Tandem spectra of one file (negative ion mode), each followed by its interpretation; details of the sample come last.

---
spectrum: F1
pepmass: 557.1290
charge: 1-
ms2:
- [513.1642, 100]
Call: Ion formula probably C27H25O13-. A better scan would help confirm this. Some main peaks are unassigned, so the spectrum may be mixed. It comes off at 59.1 min. Energy setting: 35.

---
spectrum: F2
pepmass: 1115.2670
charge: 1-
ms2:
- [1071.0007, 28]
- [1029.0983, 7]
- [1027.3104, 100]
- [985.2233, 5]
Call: Ion formula probably C54H51O26-. Another ion of the same compound would help confirm this. Some main peaks are unassigned, so the spectrum may be mixed. It comes off at 59.1 min. Energy setting: 35.

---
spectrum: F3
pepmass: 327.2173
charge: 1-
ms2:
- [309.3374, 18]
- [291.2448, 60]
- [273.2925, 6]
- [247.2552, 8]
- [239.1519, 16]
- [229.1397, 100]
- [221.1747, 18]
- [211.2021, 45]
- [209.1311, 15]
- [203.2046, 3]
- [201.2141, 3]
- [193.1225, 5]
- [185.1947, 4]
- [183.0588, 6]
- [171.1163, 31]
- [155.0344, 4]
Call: Ion formula probably C18H31O5-. Some main peaks are unassigned, so the spectrum may be mixed. It comes off at 59.3 min. Energy setting: 35.

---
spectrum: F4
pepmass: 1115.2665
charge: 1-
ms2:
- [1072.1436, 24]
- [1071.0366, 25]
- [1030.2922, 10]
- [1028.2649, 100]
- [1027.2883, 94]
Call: Ion formula probably C54H51O26-. Another ion of the same compound would help confirm this. It comes off at 59.5 min. Energy setting: 35.

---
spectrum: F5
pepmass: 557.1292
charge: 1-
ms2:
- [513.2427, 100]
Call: Ion formula probably C27H25O13-. A better scan would help confirm this. Some main peaks are unassigned, so the spectrum may be mixed. It comes off at 59.6 min. Energy setting: 35.

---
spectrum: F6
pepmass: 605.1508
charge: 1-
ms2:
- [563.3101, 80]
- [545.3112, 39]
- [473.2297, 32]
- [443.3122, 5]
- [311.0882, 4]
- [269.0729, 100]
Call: Ion formula probably C28H29O15-. A better scan would help confirm this. Some main peaks are unassigned, so the spectrum may be mixed. It comes off at 59.6 min. Energy setting: 35.

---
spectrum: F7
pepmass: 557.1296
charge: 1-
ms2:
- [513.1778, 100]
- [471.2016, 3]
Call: Ion formula probably C27H25O13-. A better scan would help confirm this. Some main peaks are unassigned, so the spectrum may be mixed. It comes off at 60.3 min. Energy setting: 35.

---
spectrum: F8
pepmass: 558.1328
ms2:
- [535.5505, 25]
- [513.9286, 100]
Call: Ion formula probably C27H25O13-. What was isolated is the M+1 isotope of that ion. It comes off at 60.4 min. Energy setting: 35.

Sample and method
Listed for the study as a whole: Petroselinum crispum, blank sample
Instrument: LTQ-FT (Thermo Fisher Scientific)
Sample metadata: treatment: cultivation shelf grown, 34S labeled; cultivar: Paramount; tissue: shoot; organism: Petroselinum crispum
Title: LC-MS analysis of parsley
